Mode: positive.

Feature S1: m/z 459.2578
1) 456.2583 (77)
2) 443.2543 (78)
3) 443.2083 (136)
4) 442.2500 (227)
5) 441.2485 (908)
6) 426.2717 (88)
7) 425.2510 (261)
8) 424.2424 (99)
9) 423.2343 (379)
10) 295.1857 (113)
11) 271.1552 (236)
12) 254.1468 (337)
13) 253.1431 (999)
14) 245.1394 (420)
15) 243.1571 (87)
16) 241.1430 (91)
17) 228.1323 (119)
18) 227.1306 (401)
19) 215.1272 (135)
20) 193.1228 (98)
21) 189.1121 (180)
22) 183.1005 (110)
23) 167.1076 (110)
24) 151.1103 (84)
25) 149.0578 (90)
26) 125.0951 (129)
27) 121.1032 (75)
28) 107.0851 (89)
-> Neutral losses: H2O to 441.2485. Low-mass fragments fit 167.1076 C10H15O2+, 107.0851 C8H11+. Ranked ion formulas (unconfirmed): C22H36N4NaO5+, score 0.09. Observed at 4.9 min.

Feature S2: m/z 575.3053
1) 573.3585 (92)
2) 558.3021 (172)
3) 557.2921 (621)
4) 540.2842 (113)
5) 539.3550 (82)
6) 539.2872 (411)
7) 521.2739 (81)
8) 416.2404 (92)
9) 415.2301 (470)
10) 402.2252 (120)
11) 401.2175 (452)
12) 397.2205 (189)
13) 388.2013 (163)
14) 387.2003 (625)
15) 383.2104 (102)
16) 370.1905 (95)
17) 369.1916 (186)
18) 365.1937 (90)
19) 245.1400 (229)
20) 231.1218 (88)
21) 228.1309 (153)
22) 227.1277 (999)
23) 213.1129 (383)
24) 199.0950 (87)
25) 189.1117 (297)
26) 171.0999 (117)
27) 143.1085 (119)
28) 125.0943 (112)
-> Best ion formula, uncertain: C28H47O12+. Observed at 5.1 min.
Fragment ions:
189.1117: C9H17O4+
213.1129: C11H17O4+
227.1277: C12H19O4+
369.1916: C19H29O7+
387.2003: C19H31O8+
401.2175: C20H33O8+
402.2252: C20H34O8+•
521.2739: C28H41O9+ (3 H2O lost)
539.2872: C28H43O10+ (2 H2O lost)
558.3021: C28H46O11+•

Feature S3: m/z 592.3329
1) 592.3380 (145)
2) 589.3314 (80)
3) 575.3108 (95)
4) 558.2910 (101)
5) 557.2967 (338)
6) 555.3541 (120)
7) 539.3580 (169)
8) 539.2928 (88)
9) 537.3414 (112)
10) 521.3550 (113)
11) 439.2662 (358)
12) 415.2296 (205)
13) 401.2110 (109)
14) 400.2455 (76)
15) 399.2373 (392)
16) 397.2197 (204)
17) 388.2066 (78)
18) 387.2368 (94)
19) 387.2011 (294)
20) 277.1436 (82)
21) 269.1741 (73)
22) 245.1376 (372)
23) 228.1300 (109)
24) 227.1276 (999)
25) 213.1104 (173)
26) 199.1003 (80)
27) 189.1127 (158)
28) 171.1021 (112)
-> Best ion formula, uncertain: C28H50NO12+. Observed at 5.1 min.
Fragment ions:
171.1021: C9H15O3+
189.1127: C9H17O4+
227.1276: C12H19O4+
245.1376: C12H21O5+
269.1741: C15H25O4+
277.1436: C16H21O4+
387.2011: C19H31O8+
387.2368: C20H35O7+
399.2373: C21H35O7+
557.2967: C28H45O11+ (H2O + NH3 lost)
558.2910: C27H44NO11+ (CH6O lost)

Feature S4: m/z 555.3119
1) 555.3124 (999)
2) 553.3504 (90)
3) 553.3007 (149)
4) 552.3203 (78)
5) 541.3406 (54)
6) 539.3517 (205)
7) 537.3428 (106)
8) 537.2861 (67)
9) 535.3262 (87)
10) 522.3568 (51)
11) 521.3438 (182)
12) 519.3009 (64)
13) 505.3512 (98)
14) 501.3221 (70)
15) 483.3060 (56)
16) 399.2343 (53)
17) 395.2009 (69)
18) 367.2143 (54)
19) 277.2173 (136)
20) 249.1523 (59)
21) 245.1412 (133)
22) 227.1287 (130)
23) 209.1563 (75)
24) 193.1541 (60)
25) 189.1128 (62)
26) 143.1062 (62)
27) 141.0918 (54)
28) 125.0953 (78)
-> Best ion formula, uncertain: C27H48NaO10+. This ion alone may not settle the call. Observed at 5.1 min.

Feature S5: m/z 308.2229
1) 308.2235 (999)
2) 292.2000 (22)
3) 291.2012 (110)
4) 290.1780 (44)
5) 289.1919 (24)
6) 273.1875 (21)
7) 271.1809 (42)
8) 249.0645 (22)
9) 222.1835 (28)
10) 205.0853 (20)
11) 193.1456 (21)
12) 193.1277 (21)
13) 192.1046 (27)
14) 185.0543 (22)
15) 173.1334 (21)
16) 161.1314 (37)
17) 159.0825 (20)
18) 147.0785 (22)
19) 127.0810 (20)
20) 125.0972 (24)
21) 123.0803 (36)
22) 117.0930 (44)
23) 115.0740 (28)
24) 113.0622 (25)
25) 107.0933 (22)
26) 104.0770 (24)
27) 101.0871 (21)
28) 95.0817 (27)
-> Best ion formula, uncertain: C18H30NO3+. This scan alone may not settle the call. Observed at 4.8 min.

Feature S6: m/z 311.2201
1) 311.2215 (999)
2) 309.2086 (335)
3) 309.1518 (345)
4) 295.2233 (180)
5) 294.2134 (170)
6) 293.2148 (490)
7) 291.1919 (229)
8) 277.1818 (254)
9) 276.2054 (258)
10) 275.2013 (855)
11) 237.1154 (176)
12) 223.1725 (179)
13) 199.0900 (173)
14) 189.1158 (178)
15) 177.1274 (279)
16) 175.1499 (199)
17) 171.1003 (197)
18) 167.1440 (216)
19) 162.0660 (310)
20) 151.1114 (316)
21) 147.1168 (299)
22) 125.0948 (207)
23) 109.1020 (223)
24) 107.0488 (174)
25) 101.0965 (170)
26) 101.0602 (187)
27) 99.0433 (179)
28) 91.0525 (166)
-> Best ion formula, uncertain: C18H31O4+. This scan alone may not settle the call. Observed at 5.1 min.

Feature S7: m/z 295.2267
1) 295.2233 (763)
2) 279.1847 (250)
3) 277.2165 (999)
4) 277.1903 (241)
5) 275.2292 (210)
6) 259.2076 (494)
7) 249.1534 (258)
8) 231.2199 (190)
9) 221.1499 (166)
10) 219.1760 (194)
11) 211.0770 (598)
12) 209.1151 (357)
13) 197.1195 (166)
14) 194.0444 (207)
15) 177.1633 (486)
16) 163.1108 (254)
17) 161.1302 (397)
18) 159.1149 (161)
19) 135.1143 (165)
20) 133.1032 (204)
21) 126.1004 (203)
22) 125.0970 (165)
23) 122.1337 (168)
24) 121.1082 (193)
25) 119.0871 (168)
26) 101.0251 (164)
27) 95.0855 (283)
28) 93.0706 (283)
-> Neutral losses: H2O to 277.2165. Low-mass fragments fit 95.0855 C7H11+, 93.0706 C7H9+. Observed at 4.9 min.

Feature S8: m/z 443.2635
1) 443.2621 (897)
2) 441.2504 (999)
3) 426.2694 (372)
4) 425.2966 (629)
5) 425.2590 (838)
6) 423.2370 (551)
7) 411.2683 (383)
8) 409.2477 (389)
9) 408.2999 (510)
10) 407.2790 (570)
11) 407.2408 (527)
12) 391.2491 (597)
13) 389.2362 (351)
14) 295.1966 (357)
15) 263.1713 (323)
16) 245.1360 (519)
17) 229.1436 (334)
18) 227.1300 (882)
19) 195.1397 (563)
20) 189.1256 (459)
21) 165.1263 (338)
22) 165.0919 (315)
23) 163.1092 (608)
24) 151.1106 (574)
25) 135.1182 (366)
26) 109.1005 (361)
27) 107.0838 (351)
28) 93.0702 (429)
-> Best ion formula, uncertain: C23H39O8+. Observed at 5.0 min.

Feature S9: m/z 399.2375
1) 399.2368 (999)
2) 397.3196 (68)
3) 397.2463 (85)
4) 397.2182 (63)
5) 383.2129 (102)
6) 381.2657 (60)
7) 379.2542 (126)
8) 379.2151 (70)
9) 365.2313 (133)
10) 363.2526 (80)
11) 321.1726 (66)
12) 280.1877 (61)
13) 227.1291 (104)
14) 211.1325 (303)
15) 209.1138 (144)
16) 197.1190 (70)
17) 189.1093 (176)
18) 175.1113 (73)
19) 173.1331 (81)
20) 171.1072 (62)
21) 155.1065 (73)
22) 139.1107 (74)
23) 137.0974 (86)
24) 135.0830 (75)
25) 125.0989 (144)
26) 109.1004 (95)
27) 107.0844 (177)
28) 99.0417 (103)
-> Best ion formula, uncertain: C21H35O7+. Observed at 4.8 min.

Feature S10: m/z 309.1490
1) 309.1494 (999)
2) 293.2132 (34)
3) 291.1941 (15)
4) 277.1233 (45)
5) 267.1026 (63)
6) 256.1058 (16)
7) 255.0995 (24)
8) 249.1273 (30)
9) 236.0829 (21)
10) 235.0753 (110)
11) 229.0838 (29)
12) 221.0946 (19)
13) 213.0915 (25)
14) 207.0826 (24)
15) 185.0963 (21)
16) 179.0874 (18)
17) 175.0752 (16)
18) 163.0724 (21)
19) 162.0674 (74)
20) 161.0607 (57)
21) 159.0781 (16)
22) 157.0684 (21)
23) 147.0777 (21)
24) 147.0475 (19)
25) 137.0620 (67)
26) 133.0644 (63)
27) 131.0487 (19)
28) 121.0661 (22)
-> Ion C20H21O3+, likely [M+H]+ of C20H20O3; structure open. Observed at 5.0 min.
Fragment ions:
131.0487: C9H7O+
133.0644: C9H9O+
161.0607: C10H9O2+
162.0674: C10H10O2+•
175.0752: C11H11O2+
185.0963: C13H13O+
213.0915: C14H13O2+ (C6H8O lost)
235.0753: C16H11O2+ (C4H10O lost)
236.0829: C16H12O2+•
249.1273: C18H17O+ (C2H4O2 lost)
267.1026: C17H15O3+ (C3H6 lost)
277.1233: C19H17O2+ (CH4O lost)
309.1494: C20H21O3+ precursor

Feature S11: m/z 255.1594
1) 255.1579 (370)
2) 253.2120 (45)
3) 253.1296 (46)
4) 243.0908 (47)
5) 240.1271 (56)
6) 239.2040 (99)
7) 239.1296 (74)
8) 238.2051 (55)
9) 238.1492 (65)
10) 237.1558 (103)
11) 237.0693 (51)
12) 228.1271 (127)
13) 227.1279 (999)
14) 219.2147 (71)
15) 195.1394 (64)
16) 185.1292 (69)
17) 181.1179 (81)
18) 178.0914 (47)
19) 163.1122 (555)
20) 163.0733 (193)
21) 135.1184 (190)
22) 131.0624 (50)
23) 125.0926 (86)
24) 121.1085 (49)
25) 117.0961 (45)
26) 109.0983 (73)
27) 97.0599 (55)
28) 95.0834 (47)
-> Best ion formula, uncertain: C14H23O4+. Observed at 5.1 min.
Possible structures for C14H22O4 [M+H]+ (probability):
CCOC(=O)CC1(C)CCC2C1C(=O)OC2(C)C, p=14%
CCOC(=O)CCC12CCC(C(=O)O)(CC1)CC2, p=9%
CCCC12CCC(O1)C(C)(C(=O)OCC)C(=O)C2, p=5%
ethyl 2-hydroxy-4-oxo-6-pentylcyclohex-2-ene-1-carboxylate, CCCCCC1CC(=O)C=C(O)C1C(=O)OCC, p=5%
something else, p=67%
Fragment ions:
163.1122: C11H15O+ (C3H8O3 lost)
227.1279: C12H19O4+ (C2H4 lost)
255.1579: C14H23O4+ precursor

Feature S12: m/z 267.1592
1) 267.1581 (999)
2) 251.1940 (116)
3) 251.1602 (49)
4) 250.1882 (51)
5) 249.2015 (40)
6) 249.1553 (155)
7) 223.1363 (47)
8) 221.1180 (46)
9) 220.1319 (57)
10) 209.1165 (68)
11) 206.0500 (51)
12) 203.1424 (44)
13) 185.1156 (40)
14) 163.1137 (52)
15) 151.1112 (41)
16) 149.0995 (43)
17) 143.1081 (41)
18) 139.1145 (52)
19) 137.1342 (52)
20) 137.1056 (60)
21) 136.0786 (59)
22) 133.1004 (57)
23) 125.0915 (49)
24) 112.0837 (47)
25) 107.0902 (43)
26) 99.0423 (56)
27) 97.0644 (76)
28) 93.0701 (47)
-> Best ion formula, uncertain: C15H23O4+. Observed at 4.8 min.

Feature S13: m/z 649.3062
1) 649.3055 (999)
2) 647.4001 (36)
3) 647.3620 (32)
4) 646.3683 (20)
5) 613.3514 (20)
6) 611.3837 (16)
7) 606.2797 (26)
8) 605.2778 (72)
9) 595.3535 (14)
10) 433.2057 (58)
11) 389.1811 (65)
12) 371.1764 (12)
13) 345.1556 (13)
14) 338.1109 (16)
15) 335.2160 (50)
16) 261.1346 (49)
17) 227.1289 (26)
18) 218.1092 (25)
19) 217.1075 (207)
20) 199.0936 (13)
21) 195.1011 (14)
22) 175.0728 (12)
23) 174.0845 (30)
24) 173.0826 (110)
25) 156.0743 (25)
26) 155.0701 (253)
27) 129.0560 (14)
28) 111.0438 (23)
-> Best ion formula, uncertain: C30H49O15+. Observed at 5.0 min.
Possible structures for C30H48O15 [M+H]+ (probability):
O=C1CCCCC(=O)OCCOCCOC(=O)CCCCC(=O)OCCOCCOC(=O)CCCCC(=O)OCCOCCO1 (in silico), p=22%
something else, p=78%
Fragment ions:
111.0438: C6H7O2+
155.0701: C8H11O3+
195.1011: C11H15O3+
217.1075: C10H17O5+
227.1289: C12H19O4+
261.1346: C12H21O6+
345.1556: C16H25O8+
389.1811: C18H29O9+
433.2057: C20H33O10+
649.3055: C30H49O15+ precursor

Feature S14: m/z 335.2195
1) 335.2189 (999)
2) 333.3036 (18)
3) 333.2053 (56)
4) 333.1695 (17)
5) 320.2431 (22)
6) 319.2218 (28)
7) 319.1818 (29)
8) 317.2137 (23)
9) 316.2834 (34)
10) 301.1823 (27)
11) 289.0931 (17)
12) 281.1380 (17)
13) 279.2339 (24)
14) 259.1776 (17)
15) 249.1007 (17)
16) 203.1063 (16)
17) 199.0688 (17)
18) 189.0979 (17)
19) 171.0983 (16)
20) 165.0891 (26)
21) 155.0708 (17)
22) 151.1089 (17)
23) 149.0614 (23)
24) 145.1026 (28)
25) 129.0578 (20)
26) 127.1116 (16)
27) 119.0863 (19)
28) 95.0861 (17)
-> Best ion formula, uncertain: C18H32NaO4+. Observed at 5.0 min.

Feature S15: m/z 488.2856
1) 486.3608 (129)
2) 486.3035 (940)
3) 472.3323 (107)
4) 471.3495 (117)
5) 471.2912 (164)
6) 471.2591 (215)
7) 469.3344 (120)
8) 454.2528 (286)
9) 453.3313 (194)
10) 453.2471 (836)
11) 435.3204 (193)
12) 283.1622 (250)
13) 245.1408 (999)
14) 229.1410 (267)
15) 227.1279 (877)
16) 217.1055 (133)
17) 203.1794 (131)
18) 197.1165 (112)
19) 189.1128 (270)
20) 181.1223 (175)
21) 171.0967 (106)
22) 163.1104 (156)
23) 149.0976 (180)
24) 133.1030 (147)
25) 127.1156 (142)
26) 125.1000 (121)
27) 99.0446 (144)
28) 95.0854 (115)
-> Neutral losses: NH3 to 471.2591. Low-mass fragments fit 99.0446 C5H7O2+, 95.0854 C7H11+. Observed at 4.9 min.

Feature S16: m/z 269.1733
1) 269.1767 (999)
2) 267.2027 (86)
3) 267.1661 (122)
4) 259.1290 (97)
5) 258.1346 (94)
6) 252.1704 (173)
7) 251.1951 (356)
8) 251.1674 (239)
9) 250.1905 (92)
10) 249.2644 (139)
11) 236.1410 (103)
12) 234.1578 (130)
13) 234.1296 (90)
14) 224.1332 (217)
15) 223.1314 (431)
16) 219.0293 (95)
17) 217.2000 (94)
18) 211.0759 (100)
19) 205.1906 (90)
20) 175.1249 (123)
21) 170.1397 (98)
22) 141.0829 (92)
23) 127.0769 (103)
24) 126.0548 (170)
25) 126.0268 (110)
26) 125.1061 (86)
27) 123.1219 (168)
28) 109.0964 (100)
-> Neutral losses: C2H6O to 223.1314. Low-mass fragments fit 170.1397 C7H16N5+. Observed at 4.9 min.

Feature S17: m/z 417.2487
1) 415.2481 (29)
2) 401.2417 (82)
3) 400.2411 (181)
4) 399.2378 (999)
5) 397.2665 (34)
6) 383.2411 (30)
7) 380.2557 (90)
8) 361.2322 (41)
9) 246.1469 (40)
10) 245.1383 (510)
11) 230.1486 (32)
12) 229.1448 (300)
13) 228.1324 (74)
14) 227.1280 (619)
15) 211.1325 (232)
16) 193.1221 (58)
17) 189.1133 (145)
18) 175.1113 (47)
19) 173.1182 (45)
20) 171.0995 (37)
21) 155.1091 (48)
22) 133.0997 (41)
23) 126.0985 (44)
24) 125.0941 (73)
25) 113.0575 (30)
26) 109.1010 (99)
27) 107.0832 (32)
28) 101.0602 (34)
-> Best ion formula, uncertain: C21H37O8+. This ion alone may not settle the call. Observed at 4.9 min.
Fragment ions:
109.1010: C8H13+
173.1182: C9H17O3+
175.1113: C12H15O+
189.1133: C9H17O4+
193.1221: C12H17O2+
211.1325: C12H19O3+
227.1280: C12H19O4+
245.1383: C12H21O5+
399.2378: C21H35O7+ (H2O lost)

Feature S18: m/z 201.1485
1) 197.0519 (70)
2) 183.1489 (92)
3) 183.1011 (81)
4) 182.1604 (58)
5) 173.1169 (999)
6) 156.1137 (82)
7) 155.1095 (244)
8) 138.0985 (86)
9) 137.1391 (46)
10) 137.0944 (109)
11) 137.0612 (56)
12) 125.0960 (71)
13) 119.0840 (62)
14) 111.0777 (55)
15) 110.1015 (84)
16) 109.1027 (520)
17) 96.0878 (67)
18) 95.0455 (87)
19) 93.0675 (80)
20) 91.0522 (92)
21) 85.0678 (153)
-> Best ion formula, uncertain: C11H21O3+. Observed at 4.9 min.

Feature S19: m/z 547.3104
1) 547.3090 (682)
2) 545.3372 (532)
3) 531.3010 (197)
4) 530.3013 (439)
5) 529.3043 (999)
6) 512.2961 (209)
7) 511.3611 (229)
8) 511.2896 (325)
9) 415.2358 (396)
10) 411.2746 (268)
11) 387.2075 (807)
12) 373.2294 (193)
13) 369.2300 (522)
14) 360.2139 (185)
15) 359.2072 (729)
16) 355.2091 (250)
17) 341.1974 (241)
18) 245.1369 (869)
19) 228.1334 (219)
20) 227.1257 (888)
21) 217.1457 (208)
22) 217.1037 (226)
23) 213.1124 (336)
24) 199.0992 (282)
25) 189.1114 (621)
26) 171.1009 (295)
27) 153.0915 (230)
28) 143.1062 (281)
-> Neutral losses: 2 H2O to 511.2896. Low-mass fragments fit 153.0915 C9H13O2+. Observed at 5.0 min.

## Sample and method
Organism listed for the study: Homo sapiens
Acquired on: maXis
Preparation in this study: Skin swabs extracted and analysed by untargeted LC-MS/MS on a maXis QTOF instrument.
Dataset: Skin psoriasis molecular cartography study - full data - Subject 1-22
Keywords: Skin, Psoriasis
MassIVE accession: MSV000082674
